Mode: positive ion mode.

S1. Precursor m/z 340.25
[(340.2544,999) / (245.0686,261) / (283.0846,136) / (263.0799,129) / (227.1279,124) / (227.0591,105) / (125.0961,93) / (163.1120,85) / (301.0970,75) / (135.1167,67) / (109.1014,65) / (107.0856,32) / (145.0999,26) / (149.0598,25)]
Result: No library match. Formula: undetermined. Low-mass fragments fit 163.1120 C11H15O+, 135.1167 C10H15+, 125.0961 C8H13O+, 109.1014 C8H13+, 107.0856 C8H11+. Retention 5.1 min.

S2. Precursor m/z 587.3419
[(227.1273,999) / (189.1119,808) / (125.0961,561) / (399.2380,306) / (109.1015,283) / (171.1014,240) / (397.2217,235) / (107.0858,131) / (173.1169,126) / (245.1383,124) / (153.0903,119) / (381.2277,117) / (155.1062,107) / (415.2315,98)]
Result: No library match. Formula: undetermined. Low-mass fragments fit 171.1014 C9H15O3+, 125.0961 C8H13O+, 109.1015 C8H13+, 107.0858 C8H11+. Retention 5.1 min.

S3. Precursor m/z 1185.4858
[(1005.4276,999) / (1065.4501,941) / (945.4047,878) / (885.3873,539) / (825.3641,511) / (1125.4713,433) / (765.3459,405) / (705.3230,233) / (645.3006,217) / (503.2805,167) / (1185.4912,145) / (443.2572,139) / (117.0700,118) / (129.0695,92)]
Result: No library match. Formula: undetermined. Low-mass fragments fit 129.0695 C10H9+, 117.0700 C9H9+. Retention 5.2 min.

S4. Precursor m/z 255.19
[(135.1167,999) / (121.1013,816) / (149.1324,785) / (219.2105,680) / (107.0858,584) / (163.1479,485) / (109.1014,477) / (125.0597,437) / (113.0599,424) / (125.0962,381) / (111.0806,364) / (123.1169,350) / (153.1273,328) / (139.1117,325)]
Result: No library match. Formula: undetermined. Low-mass fragments fit 163.1479 C12H19+, 149.1324 C11H17+, 135.1167 C10H15+, 123.1169 C9H15+, 109.1014 C8H13+, 107.0858 C8H11+. Retention 5.3 min.

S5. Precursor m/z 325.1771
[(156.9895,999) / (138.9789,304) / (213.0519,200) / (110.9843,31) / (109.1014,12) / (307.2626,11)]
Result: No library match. Formula: undetermined. Retention 5.3 min.

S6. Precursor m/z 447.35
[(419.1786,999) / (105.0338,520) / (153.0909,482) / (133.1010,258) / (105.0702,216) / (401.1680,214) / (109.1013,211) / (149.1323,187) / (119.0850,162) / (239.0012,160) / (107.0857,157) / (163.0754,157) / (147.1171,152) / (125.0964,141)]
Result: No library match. Formula: undetermined. Low-mass fragments fit 149.1323 C11H17+, 147.1171 C11H15+, 133.1010 C10H13+, 125.0964 C8H13O+, 119.0850 C9H11+, 109.1013 C8H13+, 107.0857 C8H11+, 105.0702 C8H9+. Retention 5.3 min.

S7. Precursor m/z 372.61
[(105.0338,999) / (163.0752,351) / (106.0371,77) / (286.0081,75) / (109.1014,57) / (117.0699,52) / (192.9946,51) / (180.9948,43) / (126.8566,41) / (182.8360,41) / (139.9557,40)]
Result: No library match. Formula: undetermined. Low-mass fragments fit 117.0699 C9H9+, 109.1014 C8H13+. Retention 5.3 min.

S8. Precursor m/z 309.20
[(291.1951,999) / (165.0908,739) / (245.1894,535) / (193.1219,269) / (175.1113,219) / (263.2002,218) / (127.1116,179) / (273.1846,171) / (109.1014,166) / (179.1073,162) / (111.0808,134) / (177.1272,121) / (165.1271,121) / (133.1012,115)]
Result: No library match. Formula: undetermined. Low-mass fragments fit 165.1271 C11H17O+, 133.1012 C10H13+, 127.1116 C8H15O+, 111.0808 C7H11O+, 109.1014 C8H13+. Retention 5.3 min.

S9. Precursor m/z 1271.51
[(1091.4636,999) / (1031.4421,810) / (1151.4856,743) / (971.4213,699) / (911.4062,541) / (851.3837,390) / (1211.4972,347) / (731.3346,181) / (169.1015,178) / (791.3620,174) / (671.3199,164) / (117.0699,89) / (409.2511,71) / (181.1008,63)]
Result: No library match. Formula: undetermined. Low-mass fragments fit 169.1015 C13H13+, 117.0699 C9H9+. Retention 5.4 min.

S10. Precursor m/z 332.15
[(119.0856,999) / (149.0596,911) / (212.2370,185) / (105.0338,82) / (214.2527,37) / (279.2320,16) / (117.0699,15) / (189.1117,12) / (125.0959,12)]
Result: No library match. Formula: undetermined. Low-mass fragments fit 119.0856 C9H11+. Retention 5.4 min.

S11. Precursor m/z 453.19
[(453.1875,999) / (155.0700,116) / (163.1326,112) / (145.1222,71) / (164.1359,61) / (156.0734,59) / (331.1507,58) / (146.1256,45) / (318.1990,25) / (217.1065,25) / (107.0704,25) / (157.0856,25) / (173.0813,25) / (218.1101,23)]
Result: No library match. Formula: undetermined. Low-mass fragments fit 163.1326 C8H19O3+, 157.0856 C8H13O3+, 155.0700 C8H11O3+, 145.1222 C8H17O2+, 107.0704 C4H11O3+. Retention 5.4 min.

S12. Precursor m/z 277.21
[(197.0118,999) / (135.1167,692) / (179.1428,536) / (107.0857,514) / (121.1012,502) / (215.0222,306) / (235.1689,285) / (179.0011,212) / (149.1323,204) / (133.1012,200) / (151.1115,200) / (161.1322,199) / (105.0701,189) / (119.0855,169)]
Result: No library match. Formula: undetermined. Retention 5.5 min.

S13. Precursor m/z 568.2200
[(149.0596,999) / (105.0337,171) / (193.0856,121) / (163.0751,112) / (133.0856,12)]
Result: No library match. Formula: undetermined. Retention 5.5 min.

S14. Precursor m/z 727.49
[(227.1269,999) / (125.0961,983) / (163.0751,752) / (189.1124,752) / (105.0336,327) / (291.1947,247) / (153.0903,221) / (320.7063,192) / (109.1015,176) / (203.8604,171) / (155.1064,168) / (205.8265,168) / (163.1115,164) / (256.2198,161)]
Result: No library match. Formula: undetermined. Low-mass fragments fit 163.1115 C11H15O+, 155.1064 C9H15O2+, 125.0961 C8H13O+, 109.1015 C8H13+. Retention 5.5 min.

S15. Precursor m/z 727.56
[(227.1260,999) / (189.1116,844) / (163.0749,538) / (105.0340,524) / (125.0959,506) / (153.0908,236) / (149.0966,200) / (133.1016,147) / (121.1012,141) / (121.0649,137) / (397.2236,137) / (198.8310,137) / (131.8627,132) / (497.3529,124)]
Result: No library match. Formula: undetermined. Low-mass fragments fit 149.0966 C10H13O+, 133.1016 C10H13+, 125.0959 C8H13O+, 121.0649 C8H9O+. Retention 5.5 min.

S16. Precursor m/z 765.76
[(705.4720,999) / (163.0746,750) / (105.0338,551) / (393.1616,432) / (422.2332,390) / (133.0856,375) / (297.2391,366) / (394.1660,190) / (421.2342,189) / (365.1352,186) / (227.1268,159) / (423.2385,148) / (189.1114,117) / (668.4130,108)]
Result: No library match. Formula: undetermined. Low-mass fragments fit 133.0856 C6H13O3+. Possible markers: 133.0856 (polyethylene glycol unit). Retention 5.5 min.

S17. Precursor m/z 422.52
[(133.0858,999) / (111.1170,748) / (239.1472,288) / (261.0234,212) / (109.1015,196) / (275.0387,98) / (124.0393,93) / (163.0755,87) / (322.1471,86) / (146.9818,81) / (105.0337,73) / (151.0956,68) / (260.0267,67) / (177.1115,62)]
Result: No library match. Formula: undetermined. Low-mass fragments fit 133.0858 C6H13O3+, 124.0393 C6H6NO2+, 111.1170 C8H15+, 109.1015 C8H13+. Possible markers: 133.0858 (polyethylene glycol unit). Retention 5.5 min.

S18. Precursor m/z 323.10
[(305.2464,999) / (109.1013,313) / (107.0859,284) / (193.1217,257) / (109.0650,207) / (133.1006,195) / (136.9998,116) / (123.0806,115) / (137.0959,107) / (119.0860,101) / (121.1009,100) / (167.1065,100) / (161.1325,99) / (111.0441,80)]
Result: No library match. Formula: undetermined. Low-mass fragments fit 137.0959 C9H13O+, 133.1006 C10H13+, 123.0806 C8H11O+, 119.0860 C9H11+, 111.0441 C6H7O2+, 109.1013 C8H13+, 109.0650 C7H9O+, 107.0859 C8H11+. Retention 5.5 min.

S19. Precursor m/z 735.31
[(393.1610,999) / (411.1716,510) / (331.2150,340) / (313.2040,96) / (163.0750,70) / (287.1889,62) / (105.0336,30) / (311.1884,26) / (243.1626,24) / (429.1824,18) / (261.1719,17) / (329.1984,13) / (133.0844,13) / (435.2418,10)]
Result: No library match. Formula: undetermined. Retention 5.6 min.

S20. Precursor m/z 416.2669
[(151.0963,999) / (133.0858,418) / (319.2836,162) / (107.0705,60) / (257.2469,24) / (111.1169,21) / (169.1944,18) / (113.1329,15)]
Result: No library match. Formula: undetermined. Low-mass fragments fit 133.0858 C6H13O3+, 107.0705 C4H11O3+. Possible markers: 133.0858 (polyethylene glycol unit). Retention 5.6 min.

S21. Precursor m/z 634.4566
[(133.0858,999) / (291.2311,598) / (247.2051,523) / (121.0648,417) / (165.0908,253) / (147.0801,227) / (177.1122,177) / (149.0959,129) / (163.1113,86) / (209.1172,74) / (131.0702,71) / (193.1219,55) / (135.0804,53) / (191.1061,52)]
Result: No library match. Formula: undetermined. Low-mass fragments fit 149.0959 C10H13O+, 135.0804 C9H11O+, 133.0858 C6H13O3+, 131.0702 C6H11O3+, 121.0648 C8H9O+. Possible markers: 133.0858 (polyethylene glycol unit). Retention 5.8 min.

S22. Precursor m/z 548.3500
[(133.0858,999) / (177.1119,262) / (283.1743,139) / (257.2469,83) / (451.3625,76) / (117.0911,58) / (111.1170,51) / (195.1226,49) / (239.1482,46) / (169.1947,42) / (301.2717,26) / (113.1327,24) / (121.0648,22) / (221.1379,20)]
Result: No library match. Formula: undetermined. Low-mass fragments fit 133.0858 C6H13O3+, 117.0911 C6H13O2+, 111.1170 C8H15+. Possible markers: 133.0858 (polyethylene glycol unit). Retention 5.8 min.

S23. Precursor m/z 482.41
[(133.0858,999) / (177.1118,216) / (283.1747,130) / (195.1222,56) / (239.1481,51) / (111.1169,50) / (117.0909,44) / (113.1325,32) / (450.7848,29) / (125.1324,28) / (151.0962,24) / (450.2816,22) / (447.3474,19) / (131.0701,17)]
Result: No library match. Formula: undetermined. Low-mass fragments fit 133.0858 C6H13O3+, 111.1169 C8H15+. Possible markers: 133.0858 (polyethylene glycol unit). Retention 5.8 min.

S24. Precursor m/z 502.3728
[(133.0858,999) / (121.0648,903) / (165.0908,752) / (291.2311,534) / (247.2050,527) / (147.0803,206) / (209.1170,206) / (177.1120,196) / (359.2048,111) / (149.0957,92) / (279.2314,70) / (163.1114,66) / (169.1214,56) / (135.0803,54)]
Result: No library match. Formula: undetermined. Low-mass fragments fit 163.1114 C11H15O+, 135.0803 C9H11O+, 133.0858 C6H13O3+, 121.0648 C8H9O+. Possible markers: 133.0858 (polyethylene glycol unit). Retention 5.8 min.

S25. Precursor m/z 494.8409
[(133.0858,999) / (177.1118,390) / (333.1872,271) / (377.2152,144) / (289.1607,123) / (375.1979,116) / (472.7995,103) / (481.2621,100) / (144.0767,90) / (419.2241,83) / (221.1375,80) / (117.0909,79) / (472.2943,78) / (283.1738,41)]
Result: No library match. Formula: undetermined. Low-mass fragments fit 144.0767 C5H10N3O2+, 133.0858 C6H13O3+, 117.0909 C6H13O2+. Possible markers: 133.0858 (polyethylene glycol unit). Retention 6.0 min.

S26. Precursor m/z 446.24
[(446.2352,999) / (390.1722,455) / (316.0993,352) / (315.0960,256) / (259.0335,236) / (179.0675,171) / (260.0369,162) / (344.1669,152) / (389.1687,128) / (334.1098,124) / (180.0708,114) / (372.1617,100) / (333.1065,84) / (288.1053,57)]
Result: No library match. Formula: undetermined. Retention 6.1 min.

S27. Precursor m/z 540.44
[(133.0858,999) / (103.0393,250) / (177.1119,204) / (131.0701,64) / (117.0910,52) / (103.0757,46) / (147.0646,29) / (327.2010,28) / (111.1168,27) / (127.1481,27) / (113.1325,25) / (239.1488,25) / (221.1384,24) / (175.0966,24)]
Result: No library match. Formula: undetermined. Low-mass fragments fit 133.0858 C6H13O3+, 131.0701 C6H11O3+, 117.0910 C6H13O2+, 103.0393 C4H7O3+. Possible markers: 133.0858 (polyethylene glycol unit). Retention 6.2 min.

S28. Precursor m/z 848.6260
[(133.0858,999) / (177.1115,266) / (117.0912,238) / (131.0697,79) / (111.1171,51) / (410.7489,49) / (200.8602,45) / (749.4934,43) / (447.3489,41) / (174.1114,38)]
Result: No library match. Formula: undetermined. Low-mass fragments fit 133.0858 C6H13O3+, 117.0912 C6H13O2+, 111.1171 C8H15+. Possible markers: 133.0858 (polyethylene glycol unit). Retention 6.5 min.

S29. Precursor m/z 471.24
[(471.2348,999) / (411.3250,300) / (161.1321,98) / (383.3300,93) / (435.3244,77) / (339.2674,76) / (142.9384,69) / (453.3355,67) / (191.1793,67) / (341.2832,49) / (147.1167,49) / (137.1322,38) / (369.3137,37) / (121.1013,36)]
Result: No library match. Formula: undetermined. Low-mass fragments fit 161.1321 C12H17+, 147.1167 C11H15+, 137.1322 C10H17+. Retention 6.6 min.

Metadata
Organisms in the study include: Homo sapiens, Felis catus
Instrument: qExactive
Method: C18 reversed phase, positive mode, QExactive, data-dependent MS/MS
Extract: 70% methanol swab extract
Title: Fermentation Festival Samples GNPS
Accession: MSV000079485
